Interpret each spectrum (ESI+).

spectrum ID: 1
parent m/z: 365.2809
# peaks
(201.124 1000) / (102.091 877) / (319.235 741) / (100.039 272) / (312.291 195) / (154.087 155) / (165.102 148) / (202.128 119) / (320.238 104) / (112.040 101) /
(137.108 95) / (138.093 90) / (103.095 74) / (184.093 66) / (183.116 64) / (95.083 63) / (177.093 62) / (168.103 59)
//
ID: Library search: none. Tentative formulas, best first: C21H37N2O3+ (score 0.45, explains 78%). Neutral losses: C2H6O to 319.235. Retention time: 4.7 min.

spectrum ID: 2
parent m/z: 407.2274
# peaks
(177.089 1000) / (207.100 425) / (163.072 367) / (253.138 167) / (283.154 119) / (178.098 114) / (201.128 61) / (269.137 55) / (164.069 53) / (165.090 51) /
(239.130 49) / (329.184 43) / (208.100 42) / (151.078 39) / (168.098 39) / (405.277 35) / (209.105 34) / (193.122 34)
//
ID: Ion C15H31N6O7+, likely [M+H]+ of C15H30N6O7; structure open. (p = 0.71). Retention time: 3.4 min.
Peak assignments: 178.098 = C9H12N3O+; 253.138 = C9H21N2O6+; 329.184 = C14H25N4O5+ (CH6N2O2 lost)
Candidates for C15H30N6O7 [M+H]+, with the chance of each: COCOCN(COC)c1nc(N(CO)COC)nc(N(COC)COC)n1, p=49%; not listed, p=51%

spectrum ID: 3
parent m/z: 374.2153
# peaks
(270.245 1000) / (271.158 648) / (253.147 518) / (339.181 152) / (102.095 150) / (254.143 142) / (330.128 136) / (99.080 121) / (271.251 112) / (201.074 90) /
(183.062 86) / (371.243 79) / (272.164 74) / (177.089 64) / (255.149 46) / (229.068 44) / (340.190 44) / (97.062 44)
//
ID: Ion formula probably C18H32NO7+. (p = 0.66). Retention time: 3.9 min.
Peak assignments: 99.080 = C6H11O+; 177.089 = C11H13O2+; 201.074 = C9H13O5+; 229.068 = C10H13O6+; 339.181 = C18H27O6+ (H2O + NH3 lost)

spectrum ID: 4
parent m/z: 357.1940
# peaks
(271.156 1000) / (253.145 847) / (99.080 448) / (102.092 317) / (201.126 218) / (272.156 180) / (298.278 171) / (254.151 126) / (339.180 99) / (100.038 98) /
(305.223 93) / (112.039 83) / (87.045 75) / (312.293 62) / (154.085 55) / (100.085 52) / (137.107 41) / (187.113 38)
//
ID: Ion formula probably C14H30KN4O4+. (p = 0.54). Retention time: 4.8 min.
Peak assignments: 87.045 = C4H7O2+; 99.080 = C6H11O+; 100.038 = C4H6NO2+; 102.092 = C5H12NO+; 112.039 = C5H6NO2+; 137.107 = C8H13N2+; 253.145 = C10H22KN4O+; 271.156 = C10H24KN4O2+ (C4H6O2 lost); 339.180 = C14H28KN4O3+ (H2O lost)
Candidates for C14H30N4O4 [M+K]+, with the chance of each: NCCCCCN(O)C(=O)CCC(=O)NCCCCCNO (in silico), p=18%; not listed, p=82%

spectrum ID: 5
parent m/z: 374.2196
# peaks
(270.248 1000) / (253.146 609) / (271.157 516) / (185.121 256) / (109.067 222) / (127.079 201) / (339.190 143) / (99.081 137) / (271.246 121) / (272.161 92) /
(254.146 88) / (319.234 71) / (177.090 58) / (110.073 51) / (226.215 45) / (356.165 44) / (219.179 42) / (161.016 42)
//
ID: Ion formula probably C18H32NO7+. (p = 0.66). Retention time: 4.0 min.
Peak assignments: 99.081 = C6H11O+; 109.067 = C7H9O+; 177.090 = C11H13O2+; 226.215 = C14H28NO+

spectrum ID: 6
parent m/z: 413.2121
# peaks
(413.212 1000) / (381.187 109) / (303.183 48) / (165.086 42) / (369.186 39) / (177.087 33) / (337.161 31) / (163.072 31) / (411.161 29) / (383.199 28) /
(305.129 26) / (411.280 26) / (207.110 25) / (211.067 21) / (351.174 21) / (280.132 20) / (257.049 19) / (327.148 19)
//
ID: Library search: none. Tentative formulas, best first: C20H33N2O5S+ (score 0.08, explains 90%). Neutral losses: CH2O to 383.199, CH4O to 381.187. Retention time: 3.2 min.

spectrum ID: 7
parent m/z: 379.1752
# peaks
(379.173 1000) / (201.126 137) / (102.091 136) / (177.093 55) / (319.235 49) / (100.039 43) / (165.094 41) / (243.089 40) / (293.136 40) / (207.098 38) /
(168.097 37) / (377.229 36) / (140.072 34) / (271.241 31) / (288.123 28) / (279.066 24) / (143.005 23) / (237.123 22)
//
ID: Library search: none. No formula scored well. By mass alone: 140.072 C7H10NO2+. Retention time: 3.7 min.

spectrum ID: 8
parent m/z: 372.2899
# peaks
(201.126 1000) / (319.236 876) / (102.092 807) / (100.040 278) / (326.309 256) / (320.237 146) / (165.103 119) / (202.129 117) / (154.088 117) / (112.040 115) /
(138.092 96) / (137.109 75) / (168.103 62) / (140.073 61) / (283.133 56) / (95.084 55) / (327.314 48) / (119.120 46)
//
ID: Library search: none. No formula scored well. By mass alone: 154.088 C8H12NO2+, 137.109 C8H13N2+, 112.040 C5H6NO2+. Retention time: 5.0 min.

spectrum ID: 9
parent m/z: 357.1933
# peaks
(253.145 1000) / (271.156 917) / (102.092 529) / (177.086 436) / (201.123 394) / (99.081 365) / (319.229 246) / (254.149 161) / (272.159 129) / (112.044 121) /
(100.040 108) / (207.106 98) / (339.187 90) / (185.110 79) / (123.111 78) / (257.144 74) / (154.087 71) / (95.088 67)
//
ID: Ion formula probably C14H30KN4O4+. (p = 0.54). Retention time: 4.2 min.
Peak assignments: 99.081 = C6H11O+; 100.040 = C4H6NO2+; 102.092 = C5H12NO+; 154.087 = C8H12NO2+; 177.086 = C6H13N2O4+; 201.123 = C9H17N2O3+; 253.145 = C10H22KN4O+; 271.156 = C10H24KN4O2+ (C4H6O2 lost)
Candidates for C14H30N4O4 [M+K]+, with the chance of each: NCCCCCN(O)C(=O)CCC(=O)NCCCCCNO (in silico), p=18%; not listed, p=82%

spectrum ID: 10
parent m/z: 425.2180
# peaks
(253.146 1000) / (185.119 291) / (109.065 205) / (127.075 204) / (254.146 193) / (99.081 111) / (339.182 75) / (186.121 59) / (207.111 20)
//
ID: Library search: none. No formula scored well. Retention time: 5.0 min.

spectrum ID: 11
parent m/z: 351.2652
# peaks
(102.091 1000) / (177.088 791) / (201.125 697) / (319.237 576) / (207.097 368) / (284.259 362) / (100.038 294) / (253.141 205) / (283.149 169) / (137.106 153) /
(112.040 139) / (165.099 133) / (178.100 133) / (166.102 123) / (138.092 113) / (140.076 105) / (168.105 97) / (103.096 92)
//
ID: Likely metal adduct ion. (p = 0.50). Retention time: 4.2 min.

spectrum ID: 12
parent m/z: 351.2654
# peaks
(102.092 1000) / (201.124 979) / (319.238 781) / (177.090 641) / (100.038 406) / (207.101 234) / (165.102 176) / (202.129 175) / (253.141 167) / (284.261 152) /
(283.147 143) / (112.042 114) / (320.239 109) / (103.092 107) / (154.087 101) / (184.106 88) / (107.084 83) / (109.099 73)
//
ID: Likely metal adduct ion. (p = 0.50). Retention time: 4.1 min.

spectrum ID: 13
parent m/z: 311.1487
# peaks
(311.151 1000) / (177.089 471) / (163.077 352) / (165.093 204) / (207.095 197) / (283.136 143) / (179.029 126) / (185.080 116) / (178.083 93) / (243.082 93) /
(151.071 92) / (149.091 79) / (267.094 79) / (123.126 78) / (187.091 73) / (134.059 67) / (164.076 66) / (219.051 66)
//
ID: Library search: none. No formula scored well. Neutral losses: C5H8 to 243.082. Retention time: 3.4 min.

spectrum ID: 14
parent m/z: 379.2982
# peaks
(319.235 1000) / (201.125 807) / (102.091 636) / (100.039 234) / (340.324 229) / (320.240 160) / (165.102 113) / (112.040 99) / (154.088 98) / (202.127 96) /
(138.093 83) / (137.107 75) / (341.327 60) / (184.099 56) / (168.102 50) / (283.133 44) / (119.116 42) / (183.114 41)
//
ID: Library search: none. Tentative formulas, best first: C22H39N2O3+ (score 0.42, explains 76%). By mass alone: 138.093 C8H12NO+, 112.040 C5H6NO2+. Retention time: 5.3 min.

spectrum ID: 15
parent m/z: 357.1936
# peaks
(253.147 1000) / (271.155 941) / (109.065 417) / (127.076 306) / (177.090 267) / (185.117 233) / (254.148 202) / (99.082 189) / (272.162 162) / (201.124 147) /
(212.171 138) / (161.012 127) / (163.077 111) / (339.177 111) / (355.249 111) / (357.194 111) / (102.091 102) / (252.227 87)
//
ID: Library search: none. Tentative formulas, best first: C19H25N4O3+ (score 0.28, explains 85%). Retention time: 3.9 min.

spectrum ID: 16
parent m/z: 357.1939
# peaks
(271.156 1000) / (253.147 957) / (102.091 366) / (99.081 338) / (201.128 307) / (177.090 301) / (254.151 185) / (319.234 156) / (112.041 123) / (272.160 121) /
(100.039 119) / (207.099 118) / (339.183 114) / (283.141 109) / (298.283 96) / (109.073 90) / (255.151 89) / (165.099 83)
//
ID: Ion formula probably C14H30KN4O4+. (p = 0.54). Retention time: 4.3 min.
Peak assignments: 99.081 = C6H11O+; 100.039 = C4H6NO2+; 102.091 = C5H12NO+; 165.099 = C4H13N4O3+; 177.090 = C11H13O2+; 207.099 = C8H16KN4+; 271.156 = C10H24KN4O2+ (C4H6O2 lost); 283.141 = C12H24KN2O3+ (C2H6N2O lost); 339.183 = C14H28KN4O3+ (H2O lost)
Candidates for C14H30N4O4 [M+K]+, with the chance of each: NCCCCCN(O)C(=O)CCC(=O)NCCCCCNO (in silico), p=18%; not listed, p=82%

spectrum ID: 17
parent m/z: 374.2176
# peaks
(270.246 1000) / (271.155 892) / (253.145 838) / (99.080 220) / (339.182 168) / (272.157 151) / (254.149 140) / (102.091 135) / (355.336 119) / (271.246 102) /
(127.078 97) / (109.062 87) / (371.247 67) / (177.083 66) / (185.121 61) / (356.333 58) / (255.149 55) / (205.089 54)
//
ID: Ion formula probably C18H32NO7+. (p = 0.66). Retention time: 3.9 min.
Peak assignments: 99.080 = C6H11O+; 253.145 = C14H21O4+; 271.155 = C14H23O5+; 339.182 = C18H27O6+ (H2O + NH3 lost)

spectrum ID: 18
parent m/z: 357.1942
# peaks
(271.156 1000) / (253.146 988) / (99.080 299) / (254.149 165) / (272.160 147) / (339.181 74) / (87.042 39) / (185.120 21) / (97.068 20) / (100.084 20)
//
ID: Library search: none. Tentative formulas, best first: C17H30N2O4P+ (score 0.47, explains 93%); C19H25N4O3+ (score 0.28, explains 86%). Retention time: 4.8 min.

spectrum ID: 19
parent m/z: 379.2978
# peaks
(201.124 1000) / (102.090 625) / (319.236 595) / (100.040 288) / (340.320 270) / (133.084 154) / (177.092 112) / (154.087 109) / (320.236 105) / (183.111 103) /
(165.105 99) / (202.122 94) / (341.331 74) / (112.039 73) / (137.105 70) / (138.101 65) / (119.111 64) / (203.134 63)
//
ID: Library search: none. Tentative formulas, best first: C22H39N2O3+ (score 0.56, explains 66%). The first would be C22H38N2O3 as [M+H]+. If C22H39N2O3+: main product ions: 319.236 C19H31N2O2+, 202.122 C13H16NO+, 201.124 C9H17N2O3+, 177.092 C11H13O2+, 154.087 C8H12NO2+, 112.039 C5H6NO2+, 102.090 C5H12NO+, 100.040 C4H6NO2+. Retention time: 5.3 min.

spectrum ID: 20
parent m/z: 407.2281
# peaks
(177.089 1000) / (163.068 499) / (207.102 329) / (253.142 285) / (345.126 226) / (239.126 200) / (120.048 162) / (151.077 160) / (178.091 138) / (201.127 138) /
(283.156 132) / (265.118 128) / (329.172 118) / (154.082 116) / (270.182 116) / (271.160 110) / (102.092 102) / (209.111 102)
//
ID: Ion C15H31N6O7+, likely [M+H]+ of C15H30N6O7; structure open. This scan alone may not settle the call. (p = 0.70). Retention time: 3.5 min.
Peak assignments: 102.092 = C5H12NO+; 151.077 = C9H11O2+; 154.082 = C3H12N3O4+; 265.118 = C13H17N2O4+; 270.182 = C13H24N3O3+; 271.160 = C8H23N4O6+
Candidates for C15H30N6O7 [M+H]+, with the chance of each: COCOCN(COC)c1nc(N(CO)COC)nc(N(COC)COC)n1, p=31%; not listed, p=69%

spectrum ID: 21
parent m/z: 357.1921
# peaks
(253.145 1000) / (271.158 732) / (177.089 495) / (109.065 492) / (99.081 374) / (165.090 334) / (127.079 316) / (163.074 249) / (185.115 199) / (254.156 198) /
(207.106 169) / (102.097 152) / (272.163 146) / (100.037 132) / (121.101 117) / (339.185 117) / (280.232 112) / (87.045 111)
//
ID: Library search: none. No formula scored well. By mass alone: 87.045 C4H7O2+. Retention time: 3.8 min.

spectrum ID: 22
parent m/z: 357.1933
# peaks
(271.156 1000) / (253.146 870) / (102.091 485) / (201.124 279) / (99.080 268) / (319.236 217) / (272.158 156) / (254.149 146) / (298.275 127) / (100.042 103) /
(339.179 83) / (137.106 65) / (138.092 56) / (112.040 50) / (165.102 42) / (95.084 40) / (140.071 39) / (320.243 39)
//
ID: Ion formula probably C14H30KN4O4+. (p = 0.54). Retention time: 4.7 min.
Peak assignments: 99.080 = C6H11O+; 102.091 = C5H12NO+; 112.040 = C5H6NO2+; 137.106 = C8H13N2+; 138.092 = C8H12NO+; 165.102 = C9H13N2O+; 201.124 = C9H17N2O3+; 253.146 = C10H22KN4O+; 271.156 = C10H24KN4O2+ (C4H6O2 lost); 339.179 = C14H28KN4O3+ (H2O lost)
Candidates for C14H30N4O4 [M+K]+, with the chance of each: NCCCCCN(O)C(=O)CCC(=O)NCCCCCNO (in silico), p=18%; not listed, p=82%

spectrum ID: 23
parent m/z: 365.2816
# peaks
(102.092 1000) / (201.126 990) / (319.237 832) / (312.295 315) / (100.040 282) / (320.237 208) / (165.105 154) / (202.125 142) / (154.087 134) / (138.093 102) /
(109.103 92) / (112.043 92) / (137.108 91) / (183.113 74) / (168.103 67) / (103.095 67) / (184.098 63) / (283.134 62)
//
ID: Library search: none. Tentative formulas, best first: C21H37N2O3+ (score 0.57, explains 70%). The first would be C21H36N2O3 as [M+H]+. If C21H37N2O3+: fragments: 319.237 C19H31N2O2+, 201.126 C9H17N2O3+, 184.098 C9H14NO3+, 183.113 C9H15N2O2+, 168.103 C9H14NO2+, 154.087 C8H12NO2+, 138.093 C8H12NO+, 137.108 C8H13N2+, 109.103 C8H13+, 102.092 C5H12NO+, 100.040 C4H6NO2+. Neutral losses: C2H6O to 319.237. Retention time: 4.8 min.

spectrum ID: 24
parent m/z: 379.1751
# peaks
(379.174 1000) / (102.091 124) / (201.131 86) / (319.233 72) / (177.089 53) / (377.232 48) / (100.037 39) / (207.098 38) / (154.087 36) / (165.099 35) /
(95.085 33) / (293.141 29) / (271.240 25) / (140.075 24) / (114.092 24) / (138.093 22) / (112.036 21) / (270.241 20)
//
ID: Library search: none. No formula scored well. Retention time: 3.7 min.

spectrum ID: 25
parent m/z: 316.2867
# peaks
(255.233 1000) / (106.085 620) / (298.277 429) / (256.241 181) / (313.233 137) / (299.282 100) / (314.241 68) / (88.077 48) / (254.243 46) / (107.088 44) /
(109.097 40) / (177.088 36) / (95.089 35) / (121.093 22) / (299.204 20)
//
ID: [M+H]+ of C18H37NO3; probably N,N-bis(2-hydroxyethyl)tetradecanamide, CCCCCCCCCCCCCC(=O)N(CCO)CCO or a near isomer. (p = 0.73). Retention time: 5.3 min.
Peak assignments: 88.077 = C4H10NO+; 106.085 = C4H12NO2+; 255.233 = C16H31O2+ (C2H7NO lost); 298.277 = C18H36NO2+ (H2O lost)
Candidates for C18H37NO3 [M+H]+, with the chance of each: N,N-bis(2-hydroxyethyl)tetradecanamide, CCCCCCCCCCCCCC(=O)N(CCO)CCO, p=73%; not listed, p=27%

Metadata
Study organism: Actinomyces
Acquired on: micrOTOF-Q II
Treatment: co-culture of two strains
Study: Marine Actinos including LomC and Lym standards
MassIVE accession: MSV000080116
